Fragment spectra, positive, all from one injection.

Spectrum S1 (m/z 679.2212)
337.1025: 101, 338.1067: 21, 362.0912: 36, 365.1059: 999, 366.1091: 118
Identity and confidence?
Formula candidates: C30H40NaO16+ (91% of fragment height). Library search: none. tR 0.6 min.

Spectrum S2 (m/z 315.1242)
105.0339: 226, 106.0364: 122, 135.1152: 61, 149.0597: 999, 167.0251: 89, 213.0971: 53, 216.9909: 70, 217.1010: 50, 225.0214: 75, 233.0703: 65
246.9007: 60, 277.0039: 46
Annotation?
Fragments: 217.1010 C17H13+, 149.0597 C9H9O2+, 105.0339 C7H5O+. [M+H]+ of C18H18O5; probably Diethylene glycol dibenzoate, O=C(OCCOCCOC(=O)c1ccccc1)c1ccccc1 or a near isomer. Estimated probability 0.85. tR 0.7 min.
Structure candidates for C18H18O5 [M+H]+, most likely first: Diethylene glycol dibenzoate, O=C(OCCOCCOC(=O)c1ccccc1)c1ccccc1, p=0.42; other, p=0.58

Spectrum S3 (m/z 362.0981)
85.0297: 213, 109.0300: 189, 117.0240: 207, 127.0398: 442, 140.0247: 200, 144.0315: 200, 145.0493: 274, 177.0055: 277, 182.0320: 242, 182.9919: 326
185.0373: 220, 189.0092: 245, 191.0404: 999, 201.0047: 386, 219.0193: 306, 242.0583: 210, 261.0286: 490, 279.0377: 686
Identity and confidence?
Fragments with one fitting formula: 127.0398 C6H7O3+. No confident formula. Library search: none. tR 0.9 min.

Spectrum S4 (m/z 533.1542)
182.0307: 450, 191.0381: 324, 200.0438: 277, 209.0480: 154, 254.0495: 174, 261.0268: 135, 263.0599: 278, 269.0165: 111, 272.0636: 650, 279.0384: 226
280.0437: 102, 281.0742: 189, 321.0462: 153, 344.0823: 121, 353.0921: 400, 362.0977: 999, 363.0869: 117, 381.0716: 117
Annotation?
Mass differences fit C6H12O6 to 353.0921, C12H20O10 to 209.0480. No confident formula. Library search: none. tR 0.9 min.

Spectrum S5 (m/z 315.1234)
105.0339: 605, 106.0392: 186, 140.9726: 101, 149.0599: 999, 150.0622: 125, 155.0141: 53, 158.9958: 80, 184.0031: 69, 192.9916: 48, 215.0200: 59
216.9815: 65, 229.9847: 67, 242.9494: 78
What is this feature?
Tentatively Diethylene glycol dibenzoate, O=C(OCCOCCOC(=O)c1ccccc1)c1ccccc1 (C18H18O5, [M+H]+). A better scan would help confirm this. Estimated probability 0.67. tR 1.8 min.
Structure candidates for C18H18O5 [M+H]+, most likely first: Diethylene glycol dibenzoate, O=C(OCCOCCOC(=O)c1ccccc1)c1ccccc1, p=0.67; other, p=0.33

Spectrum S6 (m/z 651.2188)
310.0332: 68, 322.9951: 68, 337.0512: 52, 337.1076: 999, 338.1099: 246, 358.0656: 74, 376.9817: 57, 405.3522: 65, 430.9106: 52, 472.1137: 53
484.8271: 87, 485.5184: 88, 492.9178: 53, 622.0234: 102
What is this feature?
Best ion formula, uncertain: C36H36NaO10+. Estimated probability 0.62. tR 1.8 min.

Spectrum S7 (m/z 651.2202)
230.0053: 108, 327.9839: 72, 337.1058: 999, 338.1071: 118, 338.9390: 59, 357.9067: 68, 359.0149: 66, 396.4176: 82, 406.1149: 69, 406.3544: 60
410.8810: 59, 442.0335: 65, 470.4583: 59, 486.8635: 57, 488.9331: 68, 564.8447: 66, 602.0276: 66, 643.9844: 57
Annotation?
Tentatively Diethylene glycol dibenzoate, O=C(OCCOCCOC(=O)c1ccccc1)c1ccccc1 (C18H18O5, [2M+Na]+). Another ion of the same compound would help confirm this. Estimated probability 0.68. tR 2.4 min.

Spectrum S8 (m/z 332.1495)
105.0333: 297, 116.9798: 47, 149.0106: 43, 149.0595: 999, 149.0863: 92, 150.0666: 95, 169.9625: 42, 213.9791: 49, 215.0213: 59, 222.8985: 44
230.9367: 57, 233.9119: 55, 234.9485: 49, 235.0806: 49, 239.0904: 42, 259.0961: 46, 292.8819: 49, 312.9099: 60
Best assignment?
Diethylene glycol dibenzoate, O=C(OCCOCCOC(=O)c1ccccc1)c1ccccc1; C18H18O5, [M+NH4]+. No standard was run. A better scan would help confirm this. Estimated probability 0.91. tR 2.4 min.
Structure candidates for C18H18O5 [M+NH4]+, most likely first: Diethylene glycol dibenzoate, O=C(OCCOCCOC(=O)c1ccccc1)c1ccccc1, p=0.91; other, p=0.09

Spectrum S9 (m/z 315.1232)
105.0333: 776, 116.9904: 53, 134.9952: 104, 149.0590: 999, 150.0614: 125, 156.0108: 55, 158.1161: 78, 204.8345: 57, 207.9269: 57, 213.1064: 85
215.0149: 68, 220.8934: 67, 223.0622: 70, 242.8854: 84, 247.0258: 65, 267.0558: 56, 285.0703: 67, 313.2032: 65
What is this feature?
Tentatively Diethylene glycol dibenzoate, O=C(OCCOCCOC(=O)c1ccccc1)c1ccccc1 (C18H18O5, [M+H]+). A better scan would help confirm this. Estimated probability 0.63. tR 2.6 min.
Structure candidates for C18H18O5 [M+H]+, most likely first: Diethylene glycol dibenzoate, O=C(OCCOCCOC(=O)c1ccccc1)c1ccccc1, p=0.63; other, p=0.37

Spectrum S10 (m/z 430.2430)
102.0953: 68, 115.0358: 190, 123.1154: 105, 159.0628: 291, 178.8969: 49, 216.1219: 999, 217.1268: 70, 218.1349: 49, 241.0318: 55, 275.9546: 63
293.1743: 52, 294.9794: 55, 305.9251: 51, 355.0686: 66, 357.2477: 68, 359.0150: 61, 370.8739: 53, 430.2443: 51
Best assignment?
Fragment formulas: 293.1743 C17H25O4+, 216.1219 C10H18NO4+. Best ion formula, uncertain: C21H36NO8+. Estimated probability 0.56. tR 3.4 min.

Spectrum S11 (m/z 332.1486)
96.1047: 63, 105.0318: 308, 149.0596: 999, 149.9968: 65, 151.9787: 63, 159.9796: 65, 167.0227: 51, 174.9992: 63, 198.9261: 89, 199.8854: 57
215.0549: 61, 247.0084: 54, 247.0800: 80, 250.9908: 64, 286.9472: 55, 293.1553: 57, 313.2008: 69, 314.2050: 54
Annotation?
Likely Diethylene glycol dibenzoate, O=C(OCCOCCOC(=O)c1ccccc1)c1ccccc1 (C18H18O5, [M+NH4]+). A better scan would help confirm this. Estimated probability 0.89. tR 3.5 min.
Structure candidates for C18H18O5 [M+NH4]+, most likely first: Diethylene glycol dibenzoate, O=C(OCCOCCOC(=O)c1ccccc1)c1ccccc1, p=0.89; other, p=0.11

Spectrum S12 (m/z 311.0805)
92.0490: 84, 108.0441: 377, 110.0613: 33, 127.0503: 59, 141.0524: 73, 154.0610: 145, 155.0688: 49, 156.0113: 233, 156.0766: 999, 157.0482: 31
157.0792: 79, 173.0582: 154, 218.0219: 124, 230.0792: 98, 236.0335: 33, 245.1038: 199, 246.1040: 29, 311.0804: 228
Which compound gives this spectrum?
Likely Sulfadimethoxine, COc1cc(NS(=O)(=O)c2ccc(N)cc2)nc(OC)n1 (C12H14N4O4S, [M+H]+). Estimated probability 0.78. tR 3.8 min.
Structure candidates for C12H14N4O4S [M+H]+, most likely first: Sulfadimethoxine, COc1cc(NS(=O)(=O)c2ccc(N)cc2)nc(OC)n1, p=0.78; sulphamoprine, COc1cc(OC)nc(NS(=O)(=O)c2ccc(N)cc2)n1, p=0.09; Sulfadoxine, COc1ncnc(NS(=O)(=O)c2ccc(N)cc2)c1OC, p=0.05; other, p=0.08

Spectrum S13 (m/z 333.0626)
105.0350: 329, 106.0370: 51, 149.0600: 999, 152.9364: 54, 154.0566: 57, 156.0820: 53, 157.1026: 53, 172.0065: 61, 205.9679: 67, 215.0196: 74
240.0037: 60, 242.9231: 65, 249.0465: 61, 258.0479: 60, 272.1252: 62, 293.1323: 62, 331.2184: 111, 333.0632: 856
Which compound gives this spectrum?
Tentatively Sulfadimethoxine, COc1cc(NS(=O)(=O)c2ccc(N)cc2)nc(OC)n1 (C12H14N4O4S, [M+Na]+). Another ion of the same compound would help confirm this. Estimated probability 0.52. tR 3.9 min.

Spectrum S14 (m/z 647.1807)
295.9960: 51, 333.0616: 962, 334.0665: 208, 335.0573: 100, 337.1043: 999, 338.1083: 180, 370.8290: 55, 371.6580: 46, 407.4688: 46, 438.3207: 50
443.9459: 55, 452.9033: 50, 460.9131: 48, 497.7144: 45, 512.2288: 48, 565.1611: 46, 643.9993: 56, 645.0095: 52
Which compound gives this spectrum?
Formula candidates: C40H27N2O7+ (52% of fragment height). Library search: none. tR 3.9 min.

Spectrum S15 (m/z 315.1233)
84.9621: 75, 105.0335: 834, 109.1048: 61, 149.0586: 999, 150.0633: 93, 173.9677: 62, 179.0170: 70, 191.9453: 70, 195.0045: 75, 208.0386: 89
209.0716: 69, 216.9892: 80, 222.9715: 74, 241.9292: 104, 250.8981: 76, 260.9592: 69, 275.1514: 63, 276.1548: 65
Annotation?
Ion formula C18H19O5+; adduct and structure open. A better scan would help confirm this. tR 4.2 min.

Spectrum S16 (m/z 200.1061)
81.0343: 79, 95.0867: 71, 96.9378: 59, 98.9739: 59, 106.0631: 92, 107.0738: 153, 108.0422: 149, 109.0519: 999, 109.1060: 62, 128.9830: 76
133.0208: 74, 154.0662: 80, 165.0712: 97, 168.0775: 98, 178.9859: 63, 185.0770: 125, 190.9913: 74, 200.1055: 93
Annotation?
C13H14NO+; most likely C13H13NO as [M+H]+. No structure assigned. A better scan would help confirm this. Estimated probability 0.92. tR 5.1 min.
Structure candidates for C13H13NO [M+H]+, most likely first: 4-(2-methylanilino)phenol, Cc1ccccc1Nc1ccc(O)cc1, p=0.19; other, p=0.81

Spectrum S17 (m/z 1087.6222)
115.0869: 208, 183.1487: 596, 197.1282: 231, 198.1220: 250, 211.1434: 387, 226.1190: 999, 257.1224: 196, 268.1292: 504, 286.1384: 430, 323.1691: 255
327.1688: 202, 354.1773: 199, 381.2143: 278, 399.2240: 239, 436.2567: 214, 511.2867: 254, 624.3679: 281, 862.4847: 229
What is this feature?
Fragments with one fitting formula: 115.0869 C5H11N2O+. No confident formula. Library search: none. tR 5.2 min.

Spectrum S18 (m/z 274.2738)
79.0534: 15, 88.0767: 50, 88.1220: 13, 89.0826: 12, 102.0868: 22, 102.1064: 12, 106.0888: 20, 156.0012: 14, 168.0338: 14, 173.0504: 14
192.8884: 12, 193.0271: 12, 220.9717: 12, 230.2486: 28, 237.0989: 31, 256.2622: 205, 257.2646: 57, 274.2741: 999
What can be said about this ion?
Mass differences fit H2O to 256.2622. Peaks explained: 256.2622 C16H34NO+, 230.2486 C14H32NO+, 79.0534 C6H7+. Ion formula C16H36NO2+; adduct and structure open. Estimated probability 0.97. tR 5.3 min.
Structure candidates, most likely first: Palmitic acid, CCCCCCCCCCCCCCCC(=O)O as [M+NH4]+, p=0.28; Lauryldiethanolamine, CCCCCCCCCCCCN(CCO)CCO as [M+H]+, p=0.08; other, p=0.64

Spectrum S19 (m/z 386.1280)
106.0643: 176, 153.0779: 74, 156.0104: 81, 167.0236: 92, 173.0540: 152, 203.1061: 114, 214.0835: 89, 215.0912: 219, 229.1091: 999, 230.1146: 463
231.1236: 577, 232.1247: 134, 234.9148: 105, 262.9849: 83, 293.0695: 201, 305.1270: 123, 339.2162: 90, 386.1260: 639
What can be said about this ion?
Fragments: 293.0695 C12H13N4O3S+, 231.1236 C12H15N4O+, 229.1091 C12H13N4O+, 203.1061 C13H15O2+, 153.0779 C6H9N4O+, 106.0643 C7H8N+. C18H20N5O3S+; most likely C18H19N5O3S as [M+H]+. No structure assigned. Estimated probability 0.77. tR 5.4 min.
Structure candidates for C18H19N5O3S [M+H]+, most likely first: COc1ccc(C)c(Nc2nccnc2NS(=O)(=O)c2cccc(N)c2)c1, p=0.16; other, p=0.84

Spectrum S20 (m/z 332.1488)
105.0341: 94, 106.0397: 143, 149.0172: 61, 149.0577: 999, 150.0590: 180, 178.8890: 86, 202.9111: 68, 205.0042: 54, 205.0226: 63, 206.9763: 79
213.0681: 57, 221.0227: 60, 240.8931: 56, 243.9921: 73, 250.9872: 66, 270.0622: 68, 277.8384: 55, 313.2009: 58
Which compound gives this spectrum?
Ion formula C18H22NO5+; adduct and structure open. Another ion of the same compound would help confirm this. Some main peaks are unassigned, so the spectrum may be mixed. tR 5.5 min.

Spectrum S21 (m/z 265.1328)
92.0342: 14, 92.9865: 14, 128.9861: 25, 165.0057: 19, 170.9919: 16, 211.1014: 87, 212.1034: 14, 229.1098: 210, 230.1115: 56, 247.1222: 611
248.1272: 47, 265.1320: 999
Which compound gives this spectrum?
Mass differences fit H2O to 247.1222. Best ion formula, uncertain: C17H17N2O+. A better scan would help confirm this. Estimated probability 0.76. tR 6.1 min.

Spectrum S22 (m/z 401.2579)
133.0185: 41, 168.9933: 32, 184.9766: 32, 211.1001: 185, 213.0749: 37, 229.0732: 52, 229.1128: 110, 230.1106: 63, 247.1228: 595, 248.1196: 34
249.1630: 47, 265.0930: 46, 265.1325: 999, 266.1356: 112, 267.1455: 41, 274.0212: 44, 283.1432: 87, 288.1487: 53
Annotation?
Formula candidates: C19H37N4O3S+ (65% of fragment height). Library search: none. tR 6.1 min.

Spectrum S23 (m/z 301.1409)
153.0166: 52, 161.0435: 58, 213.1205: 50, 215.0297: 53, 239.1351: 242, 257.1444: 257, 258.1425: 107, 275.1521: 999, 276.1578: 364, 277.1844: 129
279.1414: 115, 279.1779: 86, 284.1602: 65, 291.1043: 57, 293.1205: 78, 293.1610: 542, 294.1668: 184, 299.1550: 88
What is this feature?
Ion formula C16H22NaO4+; adduct and structure open. Another ion of the same compound would help confirm this. Some main peaks are unassigned, so the spectrum may be mixed. tR 7.0 min.

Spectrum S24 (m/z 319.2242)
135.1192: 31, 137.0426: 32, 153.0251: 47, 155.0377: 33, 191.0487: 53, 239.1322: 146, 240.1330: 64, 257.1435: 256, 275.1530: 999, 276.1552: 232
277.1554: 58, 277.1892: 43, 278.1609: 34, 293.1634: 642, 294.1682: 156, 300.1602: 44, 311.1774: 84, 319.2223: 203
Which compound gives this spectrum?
Best ion formula, uncertain: C18H32NaO3+. Another ion of the same compound would help confirm this. Some main peaks are unassigned, so the spectrum may be mixed. tR 7.0 min.

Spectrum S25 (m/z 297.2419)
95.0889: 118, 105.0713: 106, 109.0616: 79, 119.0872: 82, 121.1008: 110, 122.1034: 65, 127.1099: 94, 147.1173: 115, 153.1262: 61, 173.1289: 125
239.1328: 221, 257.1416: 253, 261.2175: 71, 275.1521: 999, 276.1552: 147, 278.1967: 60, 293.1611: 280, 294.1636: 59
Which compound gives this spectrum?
Best ion formula, uncertain: C18H33O3+. Some main peaks are unassigned, so the spectrum may be mixed. tR 7.0 min.

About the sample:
Source: Homo sapiens
Acquired on: maXis
Method: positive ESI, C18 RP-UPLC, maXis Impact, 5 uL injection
Extract: methanol-water (4:1)
Material: breast milk
Clinical group: healthy
